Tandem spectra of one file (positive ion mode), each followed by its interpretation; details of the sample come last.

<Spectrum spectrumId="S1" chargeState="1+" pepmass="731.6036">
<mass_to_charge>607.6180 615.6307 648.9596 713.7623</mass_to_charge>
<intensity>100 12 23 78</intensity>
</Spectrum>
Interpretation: Tentative composition C41H84N2O6P+. Observed at 3231 s.

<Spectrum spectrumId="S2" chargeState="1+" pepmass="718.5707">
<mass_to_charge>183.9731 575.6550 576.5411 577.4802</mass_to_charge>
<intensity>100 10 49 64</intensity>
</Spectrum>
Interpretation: Tentative composition C40H81NO7P+. This scan alone may not settle the call. Observed at 3192 s.

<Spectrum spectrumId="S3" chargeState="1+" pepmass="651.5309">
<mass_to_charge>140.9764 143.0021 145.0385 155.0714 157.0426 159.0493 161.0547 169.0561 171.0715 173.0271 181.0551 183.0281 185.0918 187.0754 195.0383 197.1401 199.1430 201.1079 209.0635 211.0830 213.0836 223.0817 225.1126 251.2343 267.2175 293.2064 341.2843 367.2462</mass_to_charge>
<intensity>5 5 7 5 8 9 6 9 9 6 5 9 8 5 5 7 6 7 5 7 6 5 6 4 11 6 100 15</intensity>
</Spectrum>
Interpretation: C43H71O4+; most likely C43H72O5 as [M+H-H2O]+. No structure assigned. This scan alone may not settle the call. Observed at 3215 s.
Fragment ions: 187.0754 C12H11O2+; 225.1126 C12H17O4+; 341.2843 C24H37O+

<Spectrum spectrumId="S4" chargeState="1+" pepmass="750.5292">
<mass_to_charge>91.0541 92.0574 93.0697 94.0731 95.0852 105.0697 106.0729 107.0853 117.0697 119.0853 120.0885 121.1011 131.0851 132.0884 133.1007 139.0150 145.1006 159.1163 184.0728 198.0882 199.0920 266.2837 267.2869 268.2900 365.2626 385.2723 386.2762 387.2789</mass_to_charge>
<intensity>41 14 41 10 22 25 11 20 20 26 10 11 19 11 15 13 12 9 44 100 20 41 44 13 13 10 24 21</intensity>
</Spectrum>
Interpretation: Small ions: 159.1163 C12H15+, 145.1006 C11H13+, 133.1007 C10H13+, 131.0851 C10H11+, 121.1011 C9H13+, 119.0853 C9H11+, 117.0697 C9H9+, 107.0853 C8H11+, 105.0697 C8H9+, 95.0852 C7H11+, 93.0697 C7H9+, 91.0541 C7H7+. Observed at 3241 s.

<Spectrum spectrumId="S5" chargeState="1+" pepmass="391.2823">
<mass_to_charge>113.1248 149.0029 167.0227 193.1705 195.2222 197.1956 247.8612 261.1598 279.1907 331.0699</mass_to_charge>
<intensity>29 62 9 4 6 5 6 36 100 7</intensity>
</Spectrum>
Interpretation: The ion is C24H39O4+. This scan alone may not settle the call. Much of the strong signal is not assigned to this ion. Observed at 3203 s.

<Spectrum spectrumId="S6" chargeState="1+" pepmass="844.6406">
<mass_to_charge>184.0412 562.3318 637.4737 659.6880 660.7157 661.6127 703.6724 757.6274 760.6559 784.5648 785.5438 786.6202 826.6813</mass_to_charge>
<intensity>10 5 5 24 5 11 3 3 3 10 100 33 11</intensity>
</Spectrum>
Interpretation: Tentative composition C47H91NO9P+. This scan alone may not settle the call. Much of the strong signal is not assigned to this ion. Observed at 3179 s.

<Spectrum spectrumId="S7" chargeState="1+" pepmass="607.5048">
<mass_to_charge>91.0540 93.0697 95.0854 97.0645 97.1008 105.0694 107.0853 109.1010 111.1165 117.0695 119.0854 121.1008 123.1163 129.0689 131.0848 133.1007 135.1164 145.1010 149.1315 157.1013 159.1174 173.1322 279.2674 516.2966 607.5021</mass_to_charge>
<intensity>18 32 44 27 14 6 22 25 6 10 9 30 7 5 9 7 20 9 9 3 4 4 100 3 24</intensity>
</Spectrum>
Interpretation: Tentative composition C41H67O3+. Observed at 3248 s.
Fragment ions: 91.0540 C7H7+; 93.0697 C7H9+; 95.0854 C7H11+; 97.0645 C6H9O+; 97.1008 C7H13+; 105.0694 C8H9+; 107.0853 C8H11+; 109.1010 C8H13+; 111.1165 C8H15+; 117.0695 C9H9+; 119.0854 C9H11+; 121.1008 C9H13+; 123.1163 C9H15+; 129.0689 C10H9+; 131.0848 C10H11+; 133.1007 C10H13+; 135.1164 C10H15+; 145.1010 C11H13+; 149.1315 C11H17+; 159.1174 C12H15+; 279.2674 C19H35O+; 607.5021 C41H67O3+ (precursor)

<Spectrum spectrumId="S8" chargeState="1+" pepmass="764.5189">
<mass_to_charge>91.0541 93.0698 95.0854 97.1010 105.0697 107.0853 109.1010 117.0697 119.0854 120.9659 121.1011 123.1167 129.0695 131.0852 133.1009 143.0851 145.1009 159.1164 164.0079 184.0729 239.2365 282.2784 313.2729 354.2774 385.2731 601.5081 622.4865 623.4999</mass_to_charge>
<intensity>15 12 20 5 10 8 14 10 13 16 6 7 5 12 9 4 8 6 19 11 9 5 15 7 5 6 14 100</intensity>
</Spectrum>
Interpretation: The ion is C43H75NO8P+. Observed at 3181 s.

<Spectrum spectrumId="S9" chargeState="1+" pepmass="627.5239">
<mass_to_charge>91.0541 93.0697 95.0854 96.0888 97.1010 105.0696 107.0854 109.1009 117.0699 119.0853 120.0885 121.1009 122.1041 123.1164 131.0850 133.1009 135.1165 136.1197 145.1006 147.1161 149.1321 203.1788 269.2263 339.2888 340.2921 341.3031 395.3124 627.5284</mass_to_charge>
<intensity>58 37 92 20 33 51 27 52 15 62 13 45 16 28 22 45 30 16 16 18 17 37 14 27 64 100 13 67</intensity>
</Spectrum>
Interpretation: Small ions: 149.1321 C11H17+, 147.1161 C11H15+, 145.1006 C11H13+, 135.1165 C10H15+, 133.1009 C10H13+, 131.0850 C10H11+, 123.1164 C9H15+, 121.1009 C9H13+, 119.0853 C9H11+, 117.0699 C9H9+, 109.1009 C8H13+, 107.0854 C8H11+, 105.0696 C8H9+, 97.1010 C7H13+, 95.0854 C7H11+, 93.0697 C7H9+, 91.0541 C7H7+. Observed at 3216 s.

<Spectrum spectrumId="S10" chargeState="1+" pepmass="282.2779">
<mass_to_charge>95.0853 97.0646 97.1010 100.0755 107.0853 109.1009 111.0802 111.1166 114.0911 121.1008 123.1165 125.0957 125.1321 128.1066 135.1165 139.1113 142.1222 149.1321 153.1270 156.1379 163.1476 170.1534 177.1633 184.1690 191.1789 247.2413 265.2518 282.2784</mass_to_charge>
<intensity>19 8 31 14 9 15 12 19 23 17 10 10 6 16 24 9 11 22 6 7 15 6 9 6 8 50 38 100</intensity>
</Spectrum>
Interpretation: A weak lead: FA 18:1 amide, C18H35NO, [M+H]+. Observed at 3181 s.
Fragment ions: 95.0853 C7H11+; 97.0646 C6H9O+; 97.1010 C7H13+; 100.0755 C5H10NO+; 107.0853 C8H11+; 109.1009 C8H13+; 111.0802 C7H11O+; 111.1166 C8H15+; 114.0911 C6H12NO+; 121.1008 C9H13+; 123.1165 C9H15+; 125.0957 C8H13O+; 125.1321 C9H17+; 128.1066 C7H14NO+; 135.1165 C10H15+; 139.1113 C9H15O+; 142.1222 C8H16NO+; 149.1321 C11H17+; 153.1270 C10H17O+; 156.1379 C9H18NO+; 170.1534 C10H20NO+; 184.1690 C11H22NO+ (loss of C7H14); 247.2413 C18H31+ (loss of H2O + NH3); 265.2518 C18H33O+ (loss of NH3); 282.2784 C18H36NO+ (precursor)

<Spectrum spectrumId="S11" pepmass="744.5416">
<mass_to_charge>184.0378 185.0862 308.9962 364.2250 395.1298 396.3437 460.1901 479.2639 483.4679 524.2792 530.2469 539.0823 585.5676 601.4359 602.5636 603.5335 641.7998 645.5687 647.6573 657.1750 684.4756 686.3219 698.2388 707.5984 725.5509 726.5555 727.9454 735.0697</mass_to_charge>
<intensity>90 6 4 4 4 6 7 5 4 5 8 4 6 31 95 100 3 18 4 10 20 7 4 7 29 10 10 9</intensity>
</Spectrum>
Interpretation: The ion is C41H77NO8P+. The selected precursor is its M+2 isotope peak. Observed at 3222 s.

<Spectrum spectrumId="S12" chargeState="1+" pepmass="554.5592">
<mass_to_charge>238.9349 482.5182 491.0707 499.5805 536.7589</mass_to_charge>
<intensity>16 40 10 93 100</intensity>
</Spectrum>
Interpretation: Reads as inorganic or metal-containing ion. Observed at 3228 s.

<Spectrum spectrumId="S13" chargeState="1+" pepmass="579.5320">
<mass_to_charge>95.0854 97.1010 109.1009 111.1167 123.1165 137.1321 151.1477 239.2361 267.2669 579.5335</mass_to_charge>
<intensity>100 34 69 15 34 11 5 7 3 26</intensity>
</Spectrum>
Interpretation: Tentative composition C37H71O4+. Observed at 3193 s.
Fragment ions: 95.0854 C7H11+; 97.1010 C7H13+; 109.1009 C8H13+; 111.1167 C8H15+; 123.1165 C9H15+; 137.1321 C10H17+; 151.1477 C11H19+; 239.2361 C16H31O+; 579.5335 C37H71O4+ (precursor)

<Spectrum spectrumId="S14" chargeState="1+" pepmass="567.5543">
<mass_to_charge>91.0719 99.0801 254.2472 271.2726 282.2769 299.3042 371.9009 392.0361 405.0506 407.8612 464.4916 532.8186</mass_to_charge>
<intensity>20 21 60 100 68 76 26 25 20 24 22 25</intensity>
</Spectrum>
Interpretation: Candidate ion formulas, none certain: C34H71N4O2+ (60% of fragment height). Small ions: 99.0801 C6H11O+. Observed at 3226 s.

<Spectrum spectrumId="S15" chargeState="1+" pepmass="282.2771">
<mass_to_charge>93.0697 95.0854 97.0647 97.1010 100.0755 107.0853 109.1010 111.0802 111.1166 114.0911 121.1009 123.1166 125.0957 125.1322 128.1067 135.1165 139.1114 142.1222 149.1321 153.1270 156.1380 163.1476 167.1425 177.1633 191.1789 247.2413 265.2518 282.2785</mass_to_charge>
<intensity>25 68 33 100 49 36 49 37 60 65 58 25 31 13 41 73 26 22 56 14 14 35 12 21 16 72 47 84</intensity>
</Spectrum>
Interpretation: A weak lead: FA 18:1 amide, C18H35NO, [M+H]+. Observed at 3250 s.
Fragment ions: 93.0697 C7H9+; 95.0854 C7H11+; 97.0647 C6H9O+; 97.1010 C7H13+; 100.0755 C5H10NO+; 107.0853 C8H11+; 109.1010 C8H13+; 111.0802 C7H11O+; 111.1166 C8H15+; 114.0911 C6H12NO+; 121.1009 C9H13+; 123.1166 C9H15+; 125.0957 C8H13O+; 125.1322 C9H17+; 128.1067 C7H14NO+; 135.1165 C10H15+; 139.1114 C9H15O+; 142.1222 C8H16NO+; 149.1321 C11H17+; 153.1270 C10H17O+; 156.1380 C9H18NO+; 167.1425 C11H19O+; 247.2413 C18H31+ (loss of H2O + NH3); 265.2518 C18H33O+ (loss of NH3); 282.2785 C18H36NO+ (precursor)

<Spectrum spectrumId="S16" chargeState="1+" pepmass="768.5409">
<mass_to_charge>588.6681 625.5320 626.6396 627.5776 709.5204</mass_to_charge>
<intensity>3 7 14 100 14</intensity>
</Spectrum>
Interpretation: Tentative composition C43H77NO8P+. The selected precursor is its M+2 isotope peak. Observed at 3193 s.

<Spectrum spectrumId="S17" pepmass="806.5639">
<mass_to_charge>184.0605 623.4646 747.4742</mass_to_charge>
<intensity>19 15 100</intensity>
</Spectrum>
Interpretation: Tentative composition C46H81NO8P+. This scan alone may not settle the call. Much of the strong signal is not assigned to this ion. Observed at 3197 s.

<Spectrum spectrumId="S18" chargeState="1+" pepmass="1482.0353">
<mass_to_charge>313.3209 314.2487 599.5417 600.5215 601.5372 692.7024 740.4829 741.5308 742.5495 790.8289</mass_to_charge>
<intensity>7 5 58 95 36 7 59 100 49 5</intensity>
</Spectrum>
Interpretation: Tentative composition C83H151O17P2+. This scan alone may not settle the call. Much of the strong signal is not assigned to this ion. Observed at 3170 s.

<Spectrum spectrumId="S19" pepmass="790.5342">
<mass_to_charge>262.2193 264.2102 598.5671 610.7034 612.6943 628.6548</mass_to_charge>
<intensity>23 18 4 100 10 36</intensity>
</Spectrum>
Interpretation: Tentative composition C45H77NO8P+. This scan alone may not settle the call. Much of the strong signal is not assigned to this ion. Observed at 3200 s.

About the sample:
Species: Mus musculus
Acquired on: LTQ Orbitrap Velos
This injection: strain: C57BL/6J; extract: MPLEx chloroform/methanol, lipid phase; time: 4 days; method: LC-MS/MS lipidomics, positive mode, C18 150 mm; treatment: wild-type West Nile virus; material: brain cortex
Study: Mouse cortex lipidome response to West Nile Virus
Tags: omics, lipidomics, WNV
